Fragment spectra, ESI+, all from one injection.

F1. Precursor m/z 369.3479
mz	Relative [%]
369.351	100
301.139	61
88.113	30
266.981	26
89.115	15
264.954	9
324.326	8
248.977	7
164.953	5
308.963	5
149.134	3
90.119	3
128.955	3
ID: Neutral losses: CH3NO to 324.326. Fragments with one fitting formula: 88.113 C5H14N+. It comes off at 11.6 min.

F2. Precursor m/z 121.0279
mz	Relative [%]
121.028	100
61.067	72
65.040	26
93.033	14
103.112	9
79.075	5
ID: Ion formula C7H5O2+; adduct and structure open. It comes off at 9.8 min.

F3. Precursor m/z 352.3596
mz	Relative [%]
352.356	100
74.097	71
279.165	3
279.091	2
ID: Fragments with one fitting formula: 74.097 C4H12N+. Ranked ion formulas (unconfirmed): C23H46NO+ (54% of fragment height). It comes off at 11.4 min.

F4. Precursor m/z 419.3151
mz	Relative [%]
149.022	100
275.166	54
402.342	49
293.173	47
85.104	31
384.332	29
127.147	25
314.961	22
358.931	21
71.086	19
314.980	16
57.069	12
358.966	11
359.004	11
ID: Fragments with one fitting formula: 127.147 C9H19+, 71.086 C5H11+, 57.069 C4H9+. It comes off at 9.6 min.

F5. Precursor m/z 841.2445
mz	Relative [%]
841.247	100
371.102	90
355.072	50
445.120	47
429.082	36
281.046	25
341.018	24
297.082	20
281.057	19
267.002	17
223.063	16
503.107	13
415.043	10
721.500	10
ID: Likely siloxane background ion. Confidence 0.95. It comes off at 9.7 min.

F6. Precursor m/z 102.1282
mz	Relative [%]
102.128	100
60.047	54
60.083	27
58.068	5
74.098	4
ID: Tentative composition C6H16N+. It comes off at 9.8 min.

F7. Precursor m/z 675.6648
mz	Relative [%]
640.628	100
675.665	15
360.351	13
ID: Tentative composition C45H87O3+. This ion alone may not settle the call. It comes off at 9.4 min.

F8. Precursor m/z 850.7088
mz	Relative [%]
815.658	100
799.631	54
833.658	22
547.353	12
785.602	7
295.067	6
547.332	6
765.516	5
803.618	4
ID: Tentative composition C49H97NNaO8+. This ion alone may not settle the call. It comes off at 10.1 min.

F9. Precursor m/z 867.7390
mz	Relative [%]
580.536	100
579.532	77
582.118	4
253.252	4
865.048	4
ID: Tentative composition C56H99O6+. It comes off at 10.9 min.

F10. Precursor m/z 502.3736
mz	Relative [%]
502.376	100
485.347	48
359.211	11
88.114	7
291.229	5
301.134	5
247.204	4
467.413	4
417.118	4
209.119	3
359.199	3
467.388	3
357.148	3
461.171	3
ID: Ion C27H52NO7+, likely [M+NH4]+ of C27H48O7; structure open. This scan alone may not settle the call. Confidence 0.82. It comes off at 11.8 min.
Ranked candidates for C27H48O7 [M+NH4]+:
  0.11 CCCCCCC(C)(C)c1ccc(OCCOCCOCCOCCOCCOCCO)cc1
  0.10 CCCCCCCCCc1ccc(OCCOCCOCCOCCOCCOCCO)cc1
  0.79 none of these
Annotated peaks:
  502.376 = precursor
  485.347 = C27H49O7+
  247.204 = C17H27O+

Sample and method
Study design: Lipidomics of HuH-7_Lok liver cells with stable overexpression of NAFLD-associated genes (TM6SF2 wild type and E167K variant) or antisense knockdown, grown in delipidated serum medium and loaded with oleic acid. The design compares variant and wild-type overexpression with vector controls, and knockdown with scrambled controls.
Sample metadata: run type: standard; material: lipid standards; method: positive mode QTOF
Project: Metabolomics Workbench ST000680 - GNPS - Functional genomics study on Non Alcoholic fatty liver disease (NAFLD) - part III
Keywords: Metabolomics Workbench, ST000680, MS analysis
